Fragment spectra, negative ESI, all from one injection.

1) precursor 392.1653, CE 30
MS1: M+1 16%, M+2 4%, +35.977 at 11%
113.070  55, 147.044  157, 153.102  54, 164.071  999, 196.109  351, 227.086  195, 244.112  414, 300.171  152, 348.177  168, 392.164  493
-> Tentatively Pro-Met-Phe, CSCCC(NC(=O)C1CCCN1)C(=O)NC(Cc1ccccc1)C(=O)O or a related isomer (C19H27N3O4S, [M-H]-). Class: Carboxylic acids and derivatives. Confidence 0.67. tR 479 s.
Fragment ions: 113.070 = C5H9N2O- | 147.044 = C9H7O2- | 153.102 = C8H13N2O- | 164.071 = C9H10NO2- | 196.109 = C11H16O3-• | 227.086 = C18H11- | 392.164 = C19H26N3O4S- (precursor)
Ranked candidates for C19H27N3O4S [M-H]-: Pro-Met-Phe, CSCCC(NC(=O)C1CCCN1)C(=O)NC(Cc1ccccc1)C(=O)O, p=0.67 | Met-Pro-Phe, CSCCC(N)C(=O)N1CCCC1C(=O)NC(Cc1ccccc1)C(=O)O, p=0.04 | other, p=0.29

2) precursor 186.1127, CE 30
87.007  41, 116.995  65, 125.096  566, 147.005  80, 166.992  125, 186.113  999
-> Likely formula C9H17NO3 ([M-H]-, ion C9H16NO3-). Confidence 0.88. tR 480 s.
Fragment ions: 87.007 = C3H3O3- | 125.096 = C8H13O- | 186.113 = C9H16NO3- (precursor)

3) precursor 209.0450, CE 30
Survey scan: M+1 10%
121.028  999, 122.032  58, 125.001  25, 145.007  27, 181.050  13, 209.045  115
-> Likely formula C10H10O5 ([M-H]-, ion C10H9O5-). Confidence 0.79. tR 482 s.
Fragment ions: 121.028 = C7H5O2- | 209.045 = C10H9O5- (precursor)
Ranked candidates for C10H10O5 [M-H]-: 4-[(2-hydroxyethoxy)carbonyl]benzoic acid, O=C(O)c1ccc(C(=O)OCCO)cc1, p=0.46 | other, p=0.54

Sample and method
Source: Homo sapiens
Instrument: Agilent 6545 QTOF
Strain: MDA-MB-231
Material: breast cancer cells
Genotype: KDM2B knockdown (shKDM2B)
Extract: 80% methanol
Run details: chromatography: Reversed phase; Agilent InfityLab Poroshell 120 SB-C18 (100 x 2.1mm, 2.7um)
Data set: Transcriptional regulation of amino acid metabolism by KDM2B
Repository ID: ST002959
